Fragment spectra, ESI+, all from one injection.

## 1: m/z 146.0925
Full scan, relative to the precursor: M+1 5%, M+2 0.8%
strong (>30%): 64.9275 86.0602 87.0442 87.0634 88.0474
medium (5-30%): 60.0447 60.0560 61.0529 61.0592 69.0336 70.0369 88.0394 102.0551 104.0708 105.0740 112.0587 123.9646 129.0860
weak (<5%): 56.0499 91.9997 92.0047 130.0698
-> Likely formula C5H11N3O2 ([M+H]+, ion C5H12N3O2+). Some main peaks are unassigned, so the spectrum may be mixed. Retention time: 9.4 min. Energy setting: 53.

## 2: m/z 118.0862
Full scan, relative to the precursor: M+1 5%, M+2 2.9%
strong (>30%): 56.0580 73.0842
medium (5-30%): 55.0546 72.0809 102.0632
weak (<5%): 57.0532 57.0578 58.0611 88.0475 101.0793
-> The ion is C5H12NO2+. Some main peaks are unassigned, so the spectrum may be mixed. Retention time: 9.5 min. Energy setting: 53.

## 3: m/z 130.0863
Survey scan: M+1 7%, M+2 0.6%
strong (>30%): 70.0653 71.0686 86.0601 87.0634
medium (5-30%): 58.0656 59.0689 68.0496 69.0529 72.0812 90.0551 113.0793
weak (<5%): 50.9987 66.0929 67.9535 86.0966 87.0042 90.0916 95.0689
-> The ion is C6H12NO2+. Some main peaks are unassigned, so the spectrum may be mixed. Retention time: 8.9 min. Energy setting: 53.

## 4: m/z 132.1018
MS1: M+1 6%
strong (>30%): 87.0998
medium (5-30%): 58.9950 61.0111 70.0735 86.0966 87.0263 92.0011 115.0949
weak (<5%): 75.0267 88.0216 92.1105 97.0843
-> The ion is C6H14NO2+. Possibly formed in the source. Some main peaks are unassigned, so the spectrum may be mixed. Retention time: 9.6 min. Energy setting: 53.

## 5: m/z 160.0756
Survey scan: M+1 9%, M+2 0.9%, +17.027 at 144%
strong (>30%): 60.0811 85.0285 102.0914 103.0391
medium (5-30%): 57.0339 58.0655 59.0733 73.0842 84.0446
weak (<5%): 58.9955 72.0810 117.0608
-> The ion is C10H10NO+. This scan alone may not settle the call. Some main peaks are unassigned, so the spectrum may be mixed. Retention time: 9.6 min. Energy setting: 53.

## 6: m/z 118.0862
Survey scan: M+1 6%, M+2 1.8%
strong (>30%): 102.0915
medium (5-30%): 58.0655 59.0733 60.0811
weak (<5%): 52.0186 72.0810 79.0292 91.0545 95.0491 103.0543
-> The ion is C5H12NO2+. Retention time: 9.8 min. Energy setting: 53.

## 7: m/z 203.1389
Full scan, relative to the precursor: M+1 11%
strong (>30%): 84.0809 [C5H10N+]
medium (5-30%): 56.0499 [C3H6N+] 67.0545 [C5H7+] 86.0965 [C5H12N+] 126.0915 [C7H12NO+ (C2H7NO2 lost)] 129.1024 [C6H13N2O+ (C3H6O2 lost)] 132.1020 [C6H14NO2+ (C3H5NO lost)] 144.1022 [C7H14NO2+ from *C(CCCCN)C(=O)OC] 203.1392 [C9H19N2O3+ precursor]
weak (<5%): 153.1024 186.1126
-> Likely N(alpha)-acetyl-lysine methyl ester, COC(=O)C(CCCCN)NC(C)=O (C9H18N2O3, [M+H]+). Class: Carboxylic acids and derivatives. Estimated probability 0.71. Retention time: 8.6 min. Energy setting: 53.
Possible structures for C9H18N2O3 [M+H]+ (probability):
N(alpha)-acetyl-lysine methyl ester, COC(=O)C(CCCCN)NC(C)=O, p=71%
something else, p=29%

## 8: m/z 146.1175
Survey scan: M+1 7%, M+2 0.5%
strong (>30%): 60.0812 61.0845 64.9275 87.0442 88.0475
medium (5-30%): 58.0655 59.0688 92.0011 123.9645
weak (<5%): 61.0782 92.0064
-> The ion is C7H16NO2+. Some main peaks are unassigned, so the spectrum may be mixed. Retention time: 8.7 min. Energy setting: 53.

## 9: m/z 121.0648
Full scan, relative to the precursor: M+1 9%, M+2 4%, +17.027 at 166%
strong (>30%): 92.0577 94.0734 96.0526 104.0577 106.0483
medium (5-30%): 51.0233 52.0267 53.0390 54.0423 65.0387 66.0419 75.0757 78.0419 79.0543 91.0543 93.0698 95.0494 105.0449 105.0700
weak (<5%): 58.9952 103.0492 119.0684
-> The ion is C8H9O+. Some main peaks are unassigned, so the spectrum may be mixed. Retention time: 8.7 min. Energy setting: 53.

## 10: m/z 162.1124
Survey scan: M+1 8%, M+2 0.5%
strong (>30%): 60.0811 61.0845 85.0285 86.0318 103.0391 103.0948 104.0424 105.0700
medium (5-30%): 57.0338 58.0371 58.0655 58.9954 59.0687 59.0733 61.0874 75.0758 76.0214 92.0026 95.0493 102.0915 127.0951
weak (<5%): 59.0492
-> The ion is C7H16NO3+. Some main peaks are unassigned, so the spectrum may be mixed. Retention time: 9.8 min. Energy setting: 53.

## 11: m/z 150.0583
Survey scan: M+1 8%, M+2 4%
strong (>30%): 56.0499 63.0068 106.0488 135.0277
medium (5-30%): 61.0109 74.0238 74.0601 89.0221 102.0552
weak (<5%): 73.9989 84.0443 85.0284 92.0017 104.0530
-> The ion is C5H12NO2S+. Some main peaks are unassigned, so the spectrum may be mixed. Retention time: 9.1 min. Energy setting: 53.

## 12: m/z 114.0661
strong (>30%): 114.0663 [C4H8N3O+ precursor]
medium (5-30%): 86.0715 [C3H8N3+ (CO lost)]
weak (<5%): 104.0817
-> [M+H]+ of C4H7N3O; a weak lead is Creatinine, CN1CC(=O)NC1=N or something close to it. Estimated probability 0.53. Retention time: 8.5 min. Energy setting: 53.
Possible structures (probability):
Creatinine, CN1CC(=O)NC1=N as [M+H]+, p=27%
Creatine, CN(CC(=O)O)C(=N)N as [M+H-H2O]+, p=12%
something else, p=61%

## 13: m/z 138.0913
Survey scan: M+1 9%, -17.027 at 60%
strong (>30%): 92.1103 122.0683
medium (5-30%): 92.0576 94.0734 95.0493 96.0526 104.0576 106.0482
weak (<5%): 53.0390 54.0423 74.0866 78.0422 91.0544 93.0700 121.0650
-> Best ion formula, uncertain: C8H12NO+. Some main peaks are unassigned, so the spectrum may be mixed. Retention time: 8.7 min. Energy setting: 53.

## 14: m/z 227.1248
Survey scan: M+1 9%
strong (>30%): 70.0653 [C4H8N+] 86.0965 [C5H12N+] 116.0707 [C5H10NO2+]
medium (5-30%): 69.0701
-> The ion is C8H15N6O2+. This scan alone may not settle the call. Estimated probability 0.97. Retention time: 8.6 min. Energy setting: 53.
Possible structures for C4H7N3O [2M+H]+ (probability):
Creatinine, CN1CC(=O)NC1=N, p=30%
something else, p=70%

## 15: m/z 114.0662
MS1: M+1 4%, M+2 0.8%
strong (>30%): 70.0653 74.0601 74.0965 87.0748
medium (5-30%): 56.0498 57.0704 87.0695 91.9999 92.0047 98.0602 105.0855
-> The ion is C4H8N3O+. This scan alone may not settle the call. Some main peaks are unassigned, so the spectrum may be mixed. Retention time: 8.6 min. Energy setting: 53.

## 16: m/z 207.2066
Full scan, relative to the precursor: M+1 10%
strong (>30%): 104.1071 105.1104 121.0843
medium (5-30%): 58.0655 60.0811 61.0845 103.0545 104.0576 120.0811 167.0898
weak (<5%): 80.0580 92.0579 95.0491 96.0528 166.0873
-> Possibly a dimer of the ion at 104.1071. By mass alone: 104.1071 C5H14NO+, 60.0811 C3H10N+. Retention time: 8.5 min. Energy setting: 53.

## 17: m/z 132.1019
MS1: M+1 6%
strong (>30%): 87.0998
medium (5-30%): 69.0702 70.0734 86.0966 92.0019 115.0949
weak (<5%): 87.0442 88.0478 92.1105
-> Likely formula C6H13NO2 ([M+H]+, ion C6H14NO2+). Some main peaks are unassigned, so the spectrum may be mixed. Retention time: 8.9 min. Energy setting: 53.

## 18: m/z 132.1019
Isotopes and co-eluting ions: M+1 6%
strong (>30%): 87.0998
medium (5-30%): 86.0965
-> Likely formula C6H13NO2 ([M+H]+, ion C6H14NO2+). Some main peaks are unassigned, so the spectrum may be mixed. Retention time: 8.5 min. Energy setting: 53.

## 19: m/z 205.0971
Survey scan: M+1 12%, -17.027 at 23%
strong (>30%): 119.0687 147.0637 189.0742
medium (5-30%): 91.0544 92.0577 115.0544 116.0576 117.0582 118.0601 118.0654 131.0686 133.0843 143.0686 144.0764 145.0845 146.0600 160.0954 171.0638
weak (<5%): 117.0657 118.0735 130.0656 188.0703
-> The ion is C11H13N2O2+. Some main peaks are unassigned, so the spectrum may be mixed. Retention time: 8.8 min. Energy setting: 53.

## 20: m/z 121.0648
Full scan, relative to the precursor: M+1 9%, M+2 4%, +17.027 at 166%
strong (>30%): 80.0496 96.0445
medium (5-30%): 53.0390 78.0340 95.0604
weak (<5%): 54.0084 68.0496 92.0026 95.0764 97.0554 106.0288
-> The ion is C8H9O+. This scan alone may not settle the call. Some main peaks are unassigned, so the spectrum may be mixed. Retention time: 8.7 min. Energy setting: 53.

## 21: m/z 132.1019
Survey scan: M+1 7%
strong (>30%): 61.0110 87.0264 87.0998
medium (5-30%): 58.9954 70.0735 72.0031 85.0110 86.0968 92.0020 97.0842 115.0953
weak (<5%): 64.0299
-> Likely formula C6H13NO2 ([M+H]+, ion C6H14NO2+). Some main peaks are unassigned, so the spectrum may be mixed. Retention time: 9.3 min. Energy setting: 53.

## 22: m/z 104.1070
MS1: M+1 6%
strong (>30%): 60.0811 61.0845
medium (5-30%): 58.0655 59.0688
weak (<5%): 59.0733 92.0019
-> [M]+ of C5H14NO: Choline, C[N+](C)(C)CCO. Some main peaks are unassigned, so the spectrum may be mixed. Retention time: 8.7 min. Energy setting: 53.

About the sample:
Organism or sample type: Mus musculus
Mass spectrometer: Thermo Q Exactive Orbitrap
Study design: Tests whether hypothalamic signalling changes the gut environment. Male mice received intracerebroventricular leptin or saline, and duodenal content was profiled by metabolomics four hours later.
Material: duodenum intestinal content
Time: 4 h after injection
Treatment: vehicle (saline)
This injection: treatment group: Vehicle; chromatography: HILIC; Merck SeQuant ZIC-HILIC (150 x 2.1 mm, 5 µm)
Title: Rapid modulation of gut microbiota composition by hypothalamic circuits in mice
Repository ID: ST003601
